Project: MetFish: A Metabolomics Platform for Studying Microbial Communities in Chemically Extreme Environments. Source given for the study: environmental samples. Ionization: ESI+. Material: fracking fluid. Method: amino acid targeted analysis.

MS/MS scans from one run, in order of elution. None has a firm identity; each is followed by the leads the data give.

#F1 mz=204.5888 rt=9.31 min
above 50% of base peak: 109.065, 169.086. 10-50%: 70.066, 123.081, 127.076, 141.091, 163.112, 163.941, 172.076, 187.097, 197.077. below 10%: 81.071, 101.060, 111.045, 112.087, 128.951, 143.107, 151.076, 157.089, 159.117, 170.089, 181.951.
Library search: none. Formula: undetermined.

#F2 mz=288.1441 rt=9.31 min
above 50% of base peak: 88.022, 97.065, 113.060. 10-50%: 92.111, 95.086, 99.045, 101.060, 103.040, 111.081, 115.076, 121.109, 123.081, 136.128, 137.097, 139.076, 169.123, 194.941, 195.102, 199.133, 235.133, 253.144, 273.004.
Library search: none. Formula: undetermined. Fragments with one fitting formula: 137.097 C9H13O+, 123.081 C8H11O+, 115.076 C6H11O2+, 113.060 C6H9O2+, 111.081 C7H11O+, 103.040 C4H7O3+, 101.060 C5H9O2+, 99.045 C5H7O2+, 97.065 C6H9O+, 95.086 C7H11+.

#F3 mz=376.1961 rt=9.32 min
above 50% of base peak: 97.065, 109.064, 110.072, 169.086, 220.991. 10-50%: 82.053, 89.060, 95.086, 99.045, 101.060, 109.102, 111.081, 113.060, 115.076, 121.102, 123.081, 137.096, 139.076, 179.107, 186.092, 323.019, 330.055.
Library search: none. Formula: undetermined. Fragments with one fitting formula: 123.081 C8H11O+, 121.102 C9H13+, 115.076 C6H11O2+, 113.060 C6H9O2+, 111.081 C7H11O+, 110.072 C5H8N3+, 109.102 C8H13+, 101.060 C5H9O2+, 99.045 C5H7O2+, 97.065 C6H9O+, 95.086 C7H11+, 89.060 C4H9O2+. Possible markers: 110.072 (histidine immonium).

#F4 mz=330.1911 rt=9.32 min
above 50% of base peak: 268.264. 10-50%: 97.065 [C6H9O+], 98.985, 99.045 [C5H7O2+], 101.060 [C5H9O2+], 109.065 [C7H9O+], 111.045 [C6H7O2+], 111.081 [C7H11O+], 113.060 [C6H9O2+], 115.076 [C6H11O2+], 121.102 [C9H13+], 123.081 [C8H11O+], 139.076 [C8H11O2+ loss of C8H17NO4], 169.086 [C9H13O3+ loss of C7H15NO3], 269.267, 330.195 [C16H28NO6+ precursor]. below 10%: 95.086 [C7H11+], 137.097 [C9H13O+ loss of C7H15NO5], 141.091 [C8H13O2+ loss of C8H15NO4], 153.091 [C9H13O2+ loss of C7H15NO4], 155.071 [C8H11O3+ loss of C8H17NO3], 277.144.
C16H28NO6+; most likely C16H24O6 as [M+NH4]+. No structure assigned.

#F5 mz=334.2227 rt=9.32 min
above 50% of base peak: 97.065 [C6H9O+], 101.060 [C5H9O2+], 109.065 [C7H9O+], 113.060 [C6H9O2+], 115.076 [C6H11O2+], 123.081 [C8H11O+], 169.086 [C9H13O3+ loss of C7H19NO3]. 10-50%: 81.071 [C6H9+], 95.086 [C7H11+], 99.045 [C5H7O2+], 109.102 [C8H13+], 111.045 [C6H7O2+], 111.081 [C7H11O+], 121.102 [C9H13+], 125.060 [C7H9O2+], 137.097 [C9H13O+ loss of C7H19NO5], 139.076 [C8H11O2+ loss of C8H21NO4], 153.091 [C9H13O2+ loss of C7H19NO4], 172.077 [C11H10NO+ loss of C5H22O5], 183.102 [C10H15O3+ loss of C6H17NO3], 213.112, 299.149.
Best ion formula, uncertain: C16H32NO6+.

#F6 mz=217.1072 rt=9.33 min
above 50% of base peak: 111.045 [C6H7O2+ loss of C4H10O3], 123.081 [C8H11O+ loss of C2H6O4], 128.951, 155.071 [C8H11O3+ loss of C2H6O2], 173.081 [C8H13O4+ loss of C2H4O]. 10-50%: 55.935, 69.071 [C5H9+ loss of C5H8O5], 72.938, 89.060 [C4H9O2+ loss of C6H8O3], 90.948, 95.086 [C7H11+ loss of C3H6O5], 97.065 [C6H9O+ loss of C4H8O4], 101.060 [C5H9O2+ loss of C5H8O3], 111.117 [C8H15+ loss of C2H2O5], 121.102 [C9H13+ loss of CH4O5], 124.084, 131.951, 146.962, 155.107 [C9H15O2+ loss of CH2O3], 157.966, 175.976, 217.107 [C10H17O5+ precursor].
Best ion formula, uncertain: C10H17O5+.
Chance of each structure for C10H16O5 [M+H]+: Lactone G (AA-DEG), O=C1CCCCC(=O)OCCOCCO1, p=0.43; something else, p=0.57

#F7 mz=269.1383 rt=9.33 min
above 50% of base peak: 111.045 [C6H7O2+ loss of C8H14O3], 123.081 [C8H11O+ loss of C6H10O4], 167.107 [C10H15O2+ loss of C4H6O3], 179.994, 225.982. 10-50%: 88.022, 97.065 [C6H9O+ loss of C8H12O4], 107.086 [C8H11+ loss of C6H10O5], 109.065 [C7H9O+ loss of C7H12O4], 111.081 [C7H11O+ loss of C7H10O4], 113.060 [C6H9O2+ loss of C8H12O3], 115.076 [C6H11O2+ loss of C8H10O3], 121.102 [C9H13+ loss of C5H8O5], 139.076 [C8H11O2+ loss of C6H10O3], 151.076 [C9H11O2+ loss of C5H10O3], 153.055 [C8H9O3+ loss of C6H12O2], 163.112 [C11H15O+ loss of C3H6O4], 177.978, 209.117 [C12H17O3+ loss of C2H4O2], 233.118 [C14H17O3+ loss of 2 H2O], 251.127, 269.137 [C14H21O5+ precursor].
Best ion formula, uncertain: C14H21O5+. This ion alone may not settle the call.

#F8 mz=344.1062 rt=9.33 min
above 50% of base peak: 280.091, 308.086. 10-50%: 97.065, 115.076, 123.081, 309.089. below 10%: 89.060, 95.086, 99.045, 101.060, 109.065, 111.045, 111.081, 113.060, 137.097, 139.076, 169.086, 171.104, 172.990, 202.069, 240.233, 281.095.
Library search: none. Ranked ion formulas (unconfirmed): C17H18N3O3S+ (score 0.30, explains 88%). Neutral losses: 2 H2O to 308.086, CH2O2 + H2O to 280.091. Fragments with one fitting formula: 123.081 C8H11O+, 115.076 C6H11O2+, 113.060 C6H9O2+, 111.081 C7H11O+, 111.045 C6H7O2+, 109.065 C7H9O+, 101.060 C5H9O2+, 99.045 C5H7O2+, 97.065 C6H9O+, 95.086 C7H11+, 89.060 C4H9O2+.

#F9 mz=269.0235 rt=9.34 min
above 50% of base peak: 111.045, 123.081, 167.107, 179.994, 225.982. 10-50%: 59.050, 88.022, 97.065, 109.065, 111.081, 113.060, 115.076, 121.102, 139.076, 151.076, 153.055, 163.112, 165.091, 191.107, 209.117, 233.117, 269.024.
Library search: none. Formula: undetermined. Fragments with one fitting formula: 111.045 C6H7O2+, 59.050 C3H7O+.

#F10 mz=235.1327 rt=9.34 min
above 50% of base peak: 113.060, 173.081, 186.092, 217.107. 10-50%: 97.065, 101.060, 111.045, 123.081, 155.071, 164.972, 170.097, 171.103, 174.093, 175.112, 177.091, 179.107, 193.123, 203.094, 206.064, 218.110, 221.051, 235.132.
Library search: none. Formula: undetermined. Neutral losses: C2H2O to 193.123, C2H4O2 to 175.112. Fragments with one fitting formula: 155.071 C8H11O3+, 123.081 C8H11O+, 113.060 C6H9O2+, 111.045 C6H7O2+, 101.060 C5H9O2+, 97.065 C6H9O+.

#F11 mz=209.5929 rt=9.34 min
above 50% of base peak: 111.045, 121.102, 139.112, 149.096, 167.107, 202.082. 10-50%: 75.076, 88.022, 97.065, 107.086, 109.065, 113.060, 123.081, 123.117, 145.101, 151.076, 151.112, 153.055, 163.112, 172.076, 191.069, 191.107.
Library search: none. Formula: undetermined.

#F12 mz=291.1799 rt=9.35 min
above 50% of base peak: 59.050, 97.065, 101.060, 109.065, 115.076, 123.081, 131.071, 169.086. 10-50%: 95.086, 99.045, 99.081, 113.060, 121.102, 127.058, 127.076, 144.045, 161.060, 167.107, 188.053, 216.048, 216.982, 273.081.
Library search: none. Ranked ion formulas (unconfirmed): C14H27O6+ (score 0.14, explains 63%). Fragments with one fitting formula: 123.081 C8H11O+, 121.102 C9H13+, 115.076 C6H11O2+, 113.060 C6H9O2+, 109.065 C7H9O+, 101.060 C5H9O2+, 99.081 C6H11O+, 99.045 C5H7O2+, 97.065 C6H9O+, 95.086 C7H11+, 59.050 C3H7O+.

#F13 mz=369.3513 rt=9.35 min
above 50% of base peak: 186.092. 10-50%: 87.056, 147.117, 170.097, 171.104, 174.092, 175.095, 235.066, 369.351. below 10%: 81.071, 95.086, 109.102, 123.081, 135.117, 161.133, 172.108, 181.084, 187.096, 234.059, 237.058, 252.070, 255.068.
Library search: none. Formula: undetermined. Fragments with one fitting formula: 161.133 C12H17+, 147.117 C11H15+, 135.117 C10H15+, 123.081 C8H11O+, 109.102 C8H13+, 95.086 C7H11+, 87.056 C3H7N2O+, 81.071 C6H9+.

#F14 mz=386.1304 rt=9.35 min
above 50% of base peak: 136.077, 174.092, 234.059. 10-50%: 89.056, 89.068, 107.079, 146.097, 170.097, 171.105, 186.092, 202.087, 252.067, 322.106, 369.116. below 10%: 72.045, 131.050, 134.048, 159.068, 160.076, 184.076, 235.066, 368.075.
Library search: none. Formula: undetermined. Fragments with one fitting formula: 146.097 C10H12N+, 136.077 C8H10NO+, 72.045 C3H6NO+. Possible markers: 136.077 (tyrosine immonium).

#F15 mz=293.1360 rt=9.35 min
above 50% of base peak: 59.050 [C3H7O+], 293.136 [C14H22NaO5+ precursor]. 10-50%: 88.022, 95.086 [C7H11+ loss of C7H11NaO5], 97.065 [C6H9O+ loss of C8H13NaO4], 99.045 [C5H7O2+ loss of C9H15NaO3], 99.081 [C6H11O+ loss of C8H11NaO4], 101.024 [C4H5O3+ loss of C10H17NaO2], 101.060 [C5H9O2+ loss of C9H13NaO3], 109.065 [C7H9O+ loss of C7H13NaO4], 111.045 [C6H7O2+ loss of C8H15NaO3], 113.060 [C6H9O2+ loss of C8H13NaO3], 115.076 [C6H11O2+ loss of C8H11NaO3], 121.102 [C9H13+ loss of C5H9NaO5], 123.081 [C8H11O+ loss of C6H11NaO4], 131.071 [C6H11O3+ loss of C8H11NaO2], 137.096 [C9H13O+ loss of C5H9NaO4], 159.065 [C7H11O4+ loss of C7H11NaO], 169.086 [C9H13O3+ loss of C5H9NaO2], 235.095 [C11H16NaO4+ loss of C3H6O], 275.127 [C14H20NaO4+ loss of H2O]. below 10%: 127.076 [C7H11O2+ loss of C7H11NaO3].
Best ion formula, uncertain: C14H22NaO5+.

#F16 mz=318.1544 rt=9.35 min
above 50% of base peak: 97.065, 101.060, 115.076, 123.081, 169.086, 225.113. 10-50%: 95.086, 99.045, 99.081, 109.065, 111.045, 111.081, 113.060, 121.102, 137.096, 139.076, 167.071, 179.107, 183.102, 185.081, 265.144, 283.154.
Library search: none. Ranked ion formulas (unconfirmed): C14H24NO7+ (score 0.70, explains 96%). The first would be C14H20O7 as [M+NH4]+. If C14H24NO7+: fragments: 225.113 C12H17O4+, 185.081 C9H13O4+, 183.102 C10H15O3+, 179.107 C11H15O2+, 169.086 C9H13O3+, 167.071 C9H11O3+, 139.076 C8H11O2+, 137.096 C9H13O+, 123.081 C8H11O+, 121.102 C9H13+, 115.076 C6H11O2+, 113.060 C6H9O2+, 111.081 C7H11O+, 111.045 C6H7O2+, 109.065 C7H9O+, 101.060 C5H9O2+, 99.081 C6H11O+, 99.045 C5H7O2+, 97.065 C6H9O+, 95.086 C7H11+. Neutral losses: C8H13NO5 to 115.076.

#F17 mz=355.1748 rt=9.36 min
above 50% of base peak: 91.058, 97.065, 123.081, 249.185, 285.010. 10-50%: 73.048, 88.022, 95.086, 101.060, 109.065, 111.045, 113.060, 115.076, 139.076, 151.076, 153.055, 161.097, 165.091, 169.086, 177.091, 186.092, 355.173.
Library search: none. Formula: undetermined. Fragments with one fitting formula: 123.081 C8H11O+, 115.076 C6H11O2+, 113.060 C6H9O2+, 111.045 C6H7O2+, 109.065 C7H9O+, 101.060 C5H9O2+, 97.065 C6H9O+, 95.086 C7H11+.

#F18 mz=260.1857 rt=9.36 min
above 50% of base peak: 167.071, 179.107 [C11H15O2+ loss of C2H11NO2], 185.081, 207.102, 225.113. 10-50%: 97.065 [C6H9O+ loss of C7H17NO3], 99.045 [C5H7O2+ loss of C8H19NO2], 107.086 [C8H11+ loss of C5H15NO4], 109.065 [C7H9O+ loss of C6H17NO3], 109.102 [C8H13+ loss of C5H13NO4], 113.060 [C6H9O2+ loss of C7H17NO2], 115.076 [C6H11O2+ loss of C7H15NO2], 123.081 [C8H11O+ loss of C5H15NO3], 137.096 [C9H13O+ loss of C4H13NO3], 139.076 [C8H11O2+ loss of C5H15NO2], 141.092 [C8H13O2+ loss of C5H13NO2], 161.096 [C11H13O+ loss of C2H13NO3], 165.092 [C10H13O2+ loss of C3H13NO2], 169.086, 183.102 [C10H15O3+ loss of C3H11NO], 197.118 [C11H17O3+ loss of C2H9NO], 243.123.
C13H26NO4+; most likely C13H22O4 as [M+NH4]+. No structure assigned.

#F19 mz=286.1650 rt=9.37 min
above 50% of base peak: 167.107 [C10H15O2+ loss of C4H9NO3], 271.007. 10-50%: 95.086 [C7H11+ loss of C7H13NO5], 97.065 [C6H9O+ loss of C8H15NO4], 99.045 [C5H7O2+ loss of C9H17NO3], 101.060 [C5H9O2+ loss of C9H15NO3], 109.065 [C7H9O+ loss of C7H15NO4], 111.045 [C6H7O2+ loss of C8H17NO3], 111.081 [C7H11O+ loss of C7H13NO4], 113.060 [C6H9O2+ loss of C8H15NO3], 115.076 [C6H11O2+ loss of C8H13NO3], 121.102 [C9H13+ loss of C5H11NO5], 123.081 [C8H11O+ loss of C6H13NO4], 139.076 [C8H11O2+ loss of C6H13NO3], 163.112 [C11H15O+ loss of C3H9NO4], 169.086 [C9H13O3+ loss of C5H11NO2], 191.107 [C12H15O2+ loss of C2H9NO3], 209.117 [C12H17O3+ loss of C2H7NO2], 217.074, 233.051, 233.117, 251.128 [C14H19O4+ loss of H2O + NH3].
C14H24NO5+; most likely C14H20O5 as [M+NH4]+. No structure assigned.

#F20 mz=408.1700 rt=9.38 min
above 50% of base peak: 89.060, 408.171 [C18H26N5O4S+ precursor]. 10-50%: 64.997, 70.066 [C4H8N+], 107.026, 109.023, 133.086, 153.049 [C7H9N2S+], 170.097, 174.092, 197.076 [C9H13N2OS+], 391.144 [C18H23N4O4S+ loss of NH3]. below 10%: 63.000, 90.063, 112.087 [C5H10N3+], 151.052 [C7H7N2O2+], 171.104, 177.112, 234.059 [C12H12NO2S+ (*S(=O)(=O)c1cccc2c(N(C)C)cccc12)], 252.069, 303.115, 349.123 [C17H21N2O4S+ (*CCCC(NS(=O)(=O)c1cccc2c(N(C)C)cccc12)C(=O)O)].
Likely CN(C)c1cccc2c(S(=O)(=O)NC(CCCNC(=N)N)C(=O)O)cccc12 (C18H25N5O4S, [M+H]+).
Chance of each structure for C18H25N5O4S [M+H]+: CN(C)c1cccc2c(S(=O)(=O)NC(CCCNC(=N)N)C(=O)O)cccc12, p=0.83; something else, p=0.17

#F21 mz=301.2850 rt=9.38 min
above 50% of base peak: 240.233 [C15H30NO+ loss of C2H7NO]. 10-50%: 88.022, 97.065 [C6H9O+], 101.060 [C5H9O2+], 115.076 [C6H11O2+ loss of C11H26N2], 241.236. below 10%: 95.086 [C7H11+], 99.045 [C5H7O2+], 109.065 [C7H9O+ loss of C10H28N2O], 111.081 [C7H11O+ loss of C10H26N2O], 113.060 [C6H9O2+ loss of C11H28N2], 123.081 [C8H11O+ loss of C9H26N2O], 137.097 [C9H13O+ loss of C8H24N2O], 139.076 [C8H11O2+ loss of C9H26N2], 165.091, 167.071, 169.086, 179.107, 185.081, 207.102, 225.113, 267.123.
Best ion formula, uncertain: C17H37N2O2+.
Chance of each structure for C17H36N2O2 [M+H]+: lauramidopropyl dimethylamine oxide, CCCCCCCCCCCC(=O)NCCC[N+](C)(C)[O-], p=0.41; something else, p=0.59

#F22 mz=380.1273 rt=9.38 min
above 50% of base peak: 129.066 [C5H9N2O2+], 174.092, 186.092 [C12H12NO+ loss of C5H10N2O4S], 234.059 [C12H12NO2S+ loss of C5H10N2O3]. 10-50%: 83.061 [C4H7N2+], 84.045 [C4H6NO+], 97.065 [C6H9O+], 99.045 [C5H7O2+], 101.061 [C5H9O2+], 101.072 [C4H9N2O+], 123.081 [C8H11O+], 146.097 [C10H12N+], 170.097, 171.104, 202.086 [C12H12NO2+ loss of C5H10N2O3S], 252.069 [C12H14NO3S+ loss of C5H8N2O2], 265.065 [C12H13N2O3S+ loss of C5H9NO2], 317.096 [C16H17N2O3S+ loss of CH5NO2], 363.064, 363.103 [C17H19N2O5S+ loss of NH3]. below 10%: 115.076 [C6H11O2+], 187.096.
[M+H]+ of C17H21N3O5S; a weak lead is CN(C)c1cccc2c(S(=O)(=O)NC(CCC(N)=O)C(=O)O)cccc12 or something close to it. Likely class: Carboxylic acids and derivatives.
